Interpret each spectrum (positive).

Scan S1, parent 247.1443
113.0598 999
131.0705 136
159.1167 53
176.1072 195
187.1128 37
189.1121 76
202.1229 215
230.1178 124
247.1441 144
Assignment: Ion formula probably C14H19N2O2+. This spectrum alone may not be enough to confirm it. Retention 337 s.
Peak assignments: m/z 113.0598 C6H9O2+ | m/z 159.1167 C12H15+ | m/z 176.1072 C11H14NO+ | m/z 202.1229 C13H16NO+ | m/z 230.1178 C14H16NO2+ | m/z 247.1441 C14H19N2O2+ (precursor)

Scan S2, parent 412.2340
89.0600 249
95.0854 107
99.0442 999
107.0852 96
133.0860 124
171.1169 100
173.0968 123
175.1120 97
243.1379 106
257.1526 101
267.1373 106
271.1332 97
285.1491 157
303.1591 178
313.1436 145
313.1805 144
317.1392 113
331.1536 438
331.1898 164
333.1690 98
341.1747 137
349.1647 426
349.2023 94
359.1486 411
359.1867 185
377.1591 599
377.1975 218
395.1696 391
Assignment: Ion formula probably C21H34NO7+. Retention 385 s.
Peak assignments: m/z 89.0600 C4H9O2+ | m/z 95.0854 C7H11+ | m/z 99.0442 C5H7O2+ | m/z 107.0852 C8H11+ | m/z 133.0860 C6H13O3+ | m/z 171.1169 C13H15+ | m/z 173.0968 C12H13O+ | m/z 175.1120 C12H15O+ | m/z 267.1373 C18H19O2+ | m/z 285.1491 C18H21O3+ | m/z 303.1591 C18H23O4+ | m/z 313.1436 C19H21O4+ | m/z 313.1805 C20H25O3+ | m/z 317.1392 C18H21O5+ | m/z 331.1536 C19H23O5+ | m/z 331.1898 C20H27O4+ | m/z 333.1690 C19H25O5+ | m/z 341.1747 C21H25O4+ | m/z 349.1647 C19H25O6+ | m/z 349.2023 C20H29O5+ | m/z 359.1867 C21H27O5+

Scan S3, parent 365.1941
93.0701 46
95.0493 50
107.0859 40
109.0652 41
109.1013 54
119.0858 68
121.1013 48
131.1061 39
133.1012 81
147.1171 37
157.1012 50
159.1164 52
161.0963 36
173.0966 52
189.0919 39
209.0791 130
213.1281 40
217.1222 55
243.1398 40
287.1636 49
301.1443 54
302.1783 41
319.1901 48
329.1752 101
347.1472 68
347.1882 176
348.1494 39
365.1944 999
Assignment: Fragments with one fitting formula: 157.1012 C12H13+, 147.1171 C11H15+, 133.1012 C10H13+, 121.1013 C9H13+, 119.0858 C9H11+, 109.1013 C8H13+, 109.0652 C7H9O+, 107.0859 C8H11+, 95.0493 C6H7O+, 93.0701 C7H9+. Retention 411 s.

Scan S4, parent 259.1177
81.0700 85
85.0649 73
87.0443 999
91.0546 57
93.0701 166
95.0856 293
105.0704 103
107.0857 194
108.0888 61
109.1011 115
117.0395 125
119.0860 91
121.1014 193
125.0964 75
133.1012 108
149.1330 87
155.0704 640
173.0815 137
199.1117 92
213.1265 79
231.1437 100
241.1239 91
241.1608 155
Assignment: C12H19O6+; most likely C12H18O6 as [M+H]+. No structure assigned. Retention 423 s.
Peak assignments: m/z 81.0700 C6H9+ | m/z 85.0649 C5H9O+ | m/z 87.0443 C4H7O2+ | m/z 91.0546 C7H7+ | m/z 93.0701 C7H9+ | m/z 95.0856 C7H11+ | m/z 105.0704 C8H9+ | m/z 107.0857 C8H11+ | m/z 109.1011 C8H13+ | m/z 119.0860 C9H11+ | m/z 121.1014 C9H13+ | m/z 125.0964 C8H13O+ | m/z 133.1012 C10H13+ | m/z 155.0704 C8H11O3+ | m/z 173.0815 C8H13O4+
Possible structures (probability): 4,8,12-trimethyl-1,5,9-trioxacyclododecane-2,6,10-trione, CC1CC(=O)OC(C)CC(=O)OC(C)CC(=O)O1 as [M+H]+ 0.34 | CC(=O)C1(C)CC2(O)OC(C)(C(C)=O)OC2(C)O1 as [M+H]+ 0.09 | 3,6,9-triethyl-1,4,7-trioxonane-2,5,8-trione, CCC1OC(=O)C(CC)OC(=O)C(CC)OC1=O as [M+H]+ 0.06 | 3,8,12-trimethyl-1,5,9-trioxacyclododecane-2,6,10-trione, CC1CC(=O)OCC(C)C(=O)OC(C)CC(=O)O1 as [M+H]+ 0.04 | 3R-[3R-(3R-Hydroxybutyryloxy)-butyryloxy)buteric acid, CC(O)CC(=O)OC(C)CC(=O)OC(C)CC(=O)O as [M+H-H2O]+ 0.03 | something else 0.44

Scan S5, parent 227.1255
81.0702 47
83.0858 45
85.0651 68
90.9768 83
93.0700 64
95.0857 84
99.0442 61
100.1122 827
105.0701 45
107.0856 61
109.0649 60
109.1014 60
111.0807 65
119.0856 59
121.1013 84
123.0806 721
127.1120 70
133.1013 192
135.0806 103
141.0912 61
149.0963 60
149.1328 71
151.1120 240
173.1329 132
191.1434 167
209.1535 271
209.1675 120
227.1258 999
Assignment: Ion formula probably C10H20NaO4+. Retention 445 s.

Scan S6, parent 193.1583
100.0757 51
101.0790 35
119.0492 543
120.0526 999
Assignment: Composition C13H21O+; not identified further. May be an in-source fragment. Some main peaks are unassigned, so the spectrum may be mixed. Retention 497 s.

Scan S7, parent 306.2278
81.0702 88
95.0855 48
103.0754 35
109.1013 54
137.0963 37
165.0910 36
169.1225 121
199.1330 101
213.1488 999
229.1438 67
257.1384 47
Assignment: Ion formula probably C15H32NO5+. Another ion of the same compound would help confirm this. Retention 533 s.
Peak assignments: m/z 81.0702 C6H9+ | m/z 95.0855 C7H11+ | m/z 109.1013 C8H13+ | m/z 213.1488 C12H21O3+ | m/z 229.1438 C12H21O4+

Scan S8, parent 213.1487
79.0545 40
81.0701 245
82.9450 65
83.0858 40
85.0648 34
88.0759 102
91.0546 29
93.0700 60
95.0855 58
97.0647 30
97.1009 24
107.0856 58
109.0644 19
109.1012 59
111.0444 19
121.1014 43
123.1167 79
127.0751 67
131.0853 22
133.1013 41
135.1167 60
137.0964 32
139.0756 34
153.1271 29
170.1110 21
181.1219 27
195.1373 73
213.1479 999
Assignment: C12H21O3+; most likely C12H20O3 as [M+H]+. No structure assigned. Retention 537 s.
Peak assignments: m/z 79.0545 C6H7+ | m/z 81.0701 C6H9+ | m/z 83.0858 C6H11+ | m/z 85.0648 C5H9O+ | m/z 91.0546 C7H7+ | m/z 93.0700 C7H9+ | m/z 95.0855 C7H11+ | m/z 97.0647 C6H9O+ | m/z 97.1009 C7H13+ | m/z 107.0856 C8H11+ | m/z 109.0644 C7H9O+ | m/z 109.1012 C8H13+ | m/z 111.0444 C6H7O2+ | m/z 121.1014 C9H13+ | m/z 123.1167 C9H15+ | m/z 127.0751 C7H11O2+ | m/z 131.0853 C10H11+ | m/z 133.1013 C10H13+ | m/z 135.1167 C10H15+ | m/z 137.0964 C9H13O+ | m/z 139.0756 C8H11O2+ | m/z 153.1271 C10H17O+ | m/z 181.1219 C11H17O2+ | m/z 195.1373 C12H19O2+ | m/z 213.1479 C12H21O3+ (precursor)

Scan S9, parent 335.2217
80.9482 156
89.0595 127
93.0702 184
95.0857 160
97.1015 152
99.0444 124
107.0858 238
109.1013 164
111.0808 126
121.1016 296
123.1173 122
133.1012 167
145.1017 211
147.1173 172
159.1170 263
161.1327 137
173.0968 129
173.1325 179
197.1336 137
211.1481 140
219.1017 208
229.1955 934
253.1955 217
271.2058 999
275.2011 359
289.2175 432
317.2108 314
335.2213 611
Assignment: C20H31O4+; most likely C20H30O4 as [M+H]+. No structure assigned. Retention 540 s.
Peak assignments: m/z 93.0702 C7H9+ | m/z 95.0857 C7H11+ | m/z 97.1015 C7H13+ | m/z 99.0444 C5H7O2+ | m/z 107.0858 C8H11+ | m/z 109.1013 C8H13+ | m/z 111.0808 C7H11O+ | m/z 121.1016 C9H13+ | m/z 123.1173 C9H15+ | m/z 133.1012 C10H13+ | m/z 145.1017 C11H13+ | m/z 147.1173 C11H15+ | m/z 159.1170 C12H15+ | m/z 161.1327 C12H17+ | m/z 173.0968 C12H13O+ | m/z 173.1325 C13H17+ | m/z 219.1017 C13H15O3+ | m/z 229.1955 C17H25+ | m/z 253.1955 C19H25+ | m/z 271.2058 C19H27O+ | m/z 275.2011 C18H27O2+ | m/z 317.2108 C20H29O3+ | m/z 335.2213 C20H31O4+ (precursor)

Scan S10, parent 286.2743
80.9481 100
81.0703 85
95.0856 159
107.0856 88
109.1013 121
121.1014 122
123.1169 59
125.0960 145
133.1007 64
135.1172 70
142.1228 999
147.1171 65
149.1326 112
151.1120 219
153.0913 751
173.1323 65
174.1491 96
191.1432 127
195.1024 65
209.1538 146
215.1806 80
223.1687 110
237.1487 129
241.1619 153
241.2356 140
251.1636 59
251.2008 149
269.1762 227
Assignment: Composition C17H36NO2+; not identified further. Retention 558 s.

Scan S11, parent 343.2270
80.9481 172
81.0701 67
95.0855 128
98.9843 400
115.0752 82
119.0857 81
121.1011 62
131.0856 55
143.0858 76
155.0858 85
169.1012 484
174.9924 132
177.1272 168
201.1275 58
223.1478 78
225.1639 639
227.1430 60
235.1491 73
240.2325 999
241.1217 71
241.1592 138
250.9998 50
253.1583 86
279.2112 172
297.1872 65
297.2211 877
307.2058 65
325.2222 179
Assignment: Composition C22H31O3+; not identified further. Retention 568 s.
Peak assignments: m/z 81.0701 C6H9+ | m/z 95.0855 C7H11+ | m/z 115.0752 C6H11O2+ | m/z 119.0857 C9H11+ | m/z 121.1011 C9H13+ | m/z 131.0856 C10H11+ | m/z 143.0858 C11H11+ | m/z 155.0858 C12H11+ | m/z 169.1012 C13H13+ | m/z 177.1272 C12H17O+ | m/z 201.1275 C14H17O+ | m/z 223.1478 C17H19+ | m/z 225.1639 C17H21+ | m/z 227.1430 C16H19O+ | m/z 241.1217 C16H17O2+ | m/z 241.1592 C17H21O+ | m/z 253.1583 C18H21O+ | m/z 279.2112 C21H27+ | m/z 297.2211 C21H29O+ | m/z 307.2058 C22H27O+

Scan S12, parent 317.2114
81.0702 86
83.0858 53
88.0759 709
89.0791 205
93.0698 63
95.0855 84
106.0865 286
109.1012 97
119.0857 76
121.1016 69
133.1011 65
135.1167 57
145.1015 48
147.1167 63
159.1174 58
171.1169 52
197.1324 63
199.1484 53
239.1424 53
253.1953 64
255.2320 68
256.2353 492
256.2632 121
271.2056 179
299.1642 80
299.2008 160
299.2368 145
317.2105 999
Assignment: Composition C20H29O3+; not identified further. Retention 580 s.

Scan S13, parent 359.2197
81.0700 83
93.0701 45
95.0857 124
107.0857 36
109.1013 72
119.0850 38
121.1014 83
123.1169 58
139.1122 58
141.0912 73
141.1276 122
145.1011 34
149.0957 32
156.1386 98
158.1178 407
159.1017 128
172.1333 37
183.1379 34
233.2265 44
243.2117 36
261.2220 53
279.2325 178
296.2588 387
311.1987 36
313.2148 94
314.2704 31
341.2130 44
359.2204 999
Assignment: C20H32NaO4+; most likely C20H32O4 as [M+Na]+. No structure assigned. Another ion of the same compound would help confirm this. Retention 582 s.
Peak assignments: m/z 81.0700 C6H9+ | m/z 93.0701 C7H9+ | m/z 95.0857 C7H11+ | m/z 107.0857 C8H11+ | m/z 109.1013 C8H13+ | m/z 119.0850 C9H11+ | m/z 121.1014 C9H13+ | m/z 123.1169 C9H15+ | m/z 139.1122 C9H15O+ | m/z 141.0912 C8H13O2+ | m/z 141.1276 C9H17O+ | m/z 145.1011 C11H13+ | m/z 149.0957 C10H13O+ | m/z 159.1017 C8H15O3+ | m/z 183.1379 C11H19O2+ | m/z 233.2265 C17H29+ | m/z 243.2117 C18H27+ | m/z 261.2220 C18H29O+ | m/z 279.2325 C18H31O2+ | m/z 311.1987 C19H28NaO2+ | m/z 313.2148 C19H30NaO2+ | m/z 359.2204 C20H32NaO4+ (precursor)

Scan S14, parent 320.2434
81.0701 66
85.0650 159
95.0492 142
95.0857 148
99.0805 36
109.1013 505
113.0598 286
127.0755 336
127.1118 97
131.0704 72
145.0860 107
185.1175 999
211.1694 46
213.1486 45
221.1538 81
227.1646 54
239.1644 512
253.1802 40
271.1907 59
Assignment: C16H34NO5+; most likely C16H30O5 as [M+NH4]+. No structure assigned. Retention 586 s.
Peak assignments: m/z 81.0701 C6H9+ | m/z 85.0650 C5H9O+ | m/z 95.0492 C6H7O+ | m/z 95.0857 C7H11+ | m/z 109.1013 C8H13+ | m/z 113.0598 C6H9O2+ | m/z 127.0755 C7H11O2+ | m/z 127.1118 C8H15O+ | m/z 131.0704 C6H11O3+ | m/z 145.0860 C7H13O3+ | m/z 211.1694 C13H23O2+ | m/z 221.1538 C14H21O2+ | m/z 227.1646 C13H23O3+ | m/z 239.1644 C14H23O3+ | m/z 253.1802 C15H25O3+ | m/z 271.1907 C15H27O4+

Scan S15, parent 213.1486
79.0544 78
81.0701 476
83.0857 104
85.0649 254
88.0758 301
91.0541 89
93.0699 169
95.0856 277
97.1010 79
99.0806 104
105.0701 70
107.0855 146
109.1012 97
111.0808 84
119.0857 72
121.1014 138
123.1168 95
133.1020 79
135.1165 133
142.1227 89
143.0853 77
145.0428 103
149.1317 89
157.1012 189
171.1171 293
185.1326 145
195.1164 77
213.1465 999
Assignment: Neutral losses: CH2O2 + H2O to 149.1317. Fragments with one fitting formula: 142.1227 C8H16NO+, 135.1165 C10H15+, 123.1168 C9H15+, 121.1014 C9H13+, 111.0808 C7H11O+, 109.1012 C8H13+, 107.0855 C8H11+, 99.0806 C6H11O+, 97.1010 C7H13+, 95.0856 C7H11+, 93.0699 C7H9+, 85.0649 C5H9O+, 83.0857 C6H11+, 81.0701 C6H9+, 79.0544 C6H7+. Retention 593 s.

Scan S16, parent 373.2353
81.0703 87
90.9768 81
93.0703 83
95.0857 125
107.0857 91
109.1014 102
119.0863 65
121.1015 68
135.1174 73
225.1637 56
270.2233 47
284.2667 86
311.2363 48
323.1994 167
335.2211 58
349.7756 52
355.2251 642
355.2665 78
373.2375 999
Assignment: C21H34NaO4+; most likely C21H34O4 as [M+Na]+. No structure assigned. Retention 614 s.
Peak assignments: m/z 81.0703 C6H9+ | m/z 93.0703 C7H9+ | m/z 95.0857 C7H11+ | m/z 107.0857 C8H11+ | m/z 109.1014 C8H13+ | m/z 119.0863 C9H11+ | m/z 121.1015 C9H13+ | m/z 135.1174 C10H15+ | m/z 335.2211 C20H31O4+ | m/z 355.2251 C21H32NaO3+ | m/z 373.2375 C21H34NaO4+ (precursor)
Possible structures for C21H34O4 [M+Na]+ (probability): 5-trans U-46619, CCCCCC(O)C=CC1C2CC(CO2)C1CC=CCCCC(=O)O 0.12 | CCCCCC(O)C=CC1C2CCC(O2)C1CC=CCCCC(=O)O 0.06 | 5-trans U-44069, CCCCCC(O)C=CC1C2COC(C2)C1CC=CCCCC(=O)O 0.03 | something else 0.79

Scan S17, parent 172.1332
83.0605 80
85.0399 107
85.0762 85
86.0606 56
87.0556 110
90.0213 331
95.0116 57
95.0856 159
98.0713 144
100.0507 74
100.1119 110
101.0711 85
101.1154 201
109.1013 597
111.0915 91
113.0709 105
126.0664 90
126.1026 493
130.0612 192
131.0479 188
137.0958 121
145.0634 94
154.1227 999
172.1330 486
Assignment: Composition C9H18NO2+; not identified further. This scan alone may not settle the call. Retention 693 s.
Peak assignments: m/z 86.0606 C4H8NO+ | m/z 95.0856 C7H11+ | m/z 100.1119 C6H14N+ | m/z 109.1013 C8H13+ | m/z 137.0958 C9H13O+ | m/z 154.1227 C9H16NO+ | m/z 172.1330 C9H18NO2+ (precursor)

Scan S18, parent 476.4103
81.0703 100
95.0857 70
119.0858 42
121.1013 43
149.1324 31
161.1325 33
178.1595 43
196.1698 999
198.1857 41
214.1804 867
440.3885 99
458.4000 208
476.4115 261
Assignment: Likely the lipid Cer 30:4;O2 (C30H53NO3, [M+H]+). Retention 698 s.
Peak assignments: m/z 81.0703 C6H9+ | m/z 95.0857 C7H11+ | m/z 119.0858 C9H11+ | m/z 121.1013 C9H13+ | m/z 178.1595 C12H20N+ | m/z 196.1698 C12H22NO+ | m/z 198.1857 C12H24NO+ | m/z 214.1804 C12H24NO2+ | m/z 440.3885 C30H50NO+ | m/z 458.4000 C30H52NO2+ | m/z 476.4115 C30H54NO3+ (precursor)

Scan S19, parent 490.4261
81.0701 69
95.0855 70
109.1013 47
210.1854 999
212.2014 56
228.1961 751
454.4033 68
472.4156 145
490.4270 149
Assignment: Tentatively the lipid Cer 31:4;O2 (C31H55NO3, [M+H]+). Retention 709 s.
Peak assignments: m/z 81.0701 C6H9+ | m/z 95.0855 C7H11+ | m/z 109.1013 C8H13+ | m/z 210.1854 C13H24NO+ | m/z 212.2014 C13H26NO+ | m/z 228.1961 C13H26NO2+ | m/z 472.4156 C31H54NO2+ | m/z 490.4270 C31H56NO3+ (precursor)

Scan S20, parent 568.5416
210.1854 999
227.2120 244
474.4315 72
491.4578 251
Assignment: Tentative formulas, best first: C34H70N3O3+ (score 0.56, explains 86%). If right, neutral C34H69N3O3, [M+H]+. If C34H70N3O3+: main product ions: 491.4578 C31H59N2O2+, 227.2120 C13H27N2O+, 210.1854 C13H24NO+. Retention 724 s.

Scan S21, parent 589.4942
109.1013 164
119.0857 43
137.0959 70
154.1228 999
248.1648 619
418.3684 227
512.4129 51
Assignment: Ion formula probably C36H65N2O4+. Another ion of the same compound would help confirm this. Retention 748 s.
Peak assignments: m/z 109.1013 C8H13+ | m/z 119.0857 C9H11+ | m/z 137.0959 C9H13O+ | m/z 154.1228 C9H16NO+ | m/z 248.1648 C15H22NO2+ | m/z 418.3684 C27H48NO2+

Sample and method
Source given for the study: environmental samples
MS platform: Q Exactive
Setting: coral reef
Material: reef water dissolved organic matter
Project: Moorea2021 Diel PearlJam Recharge
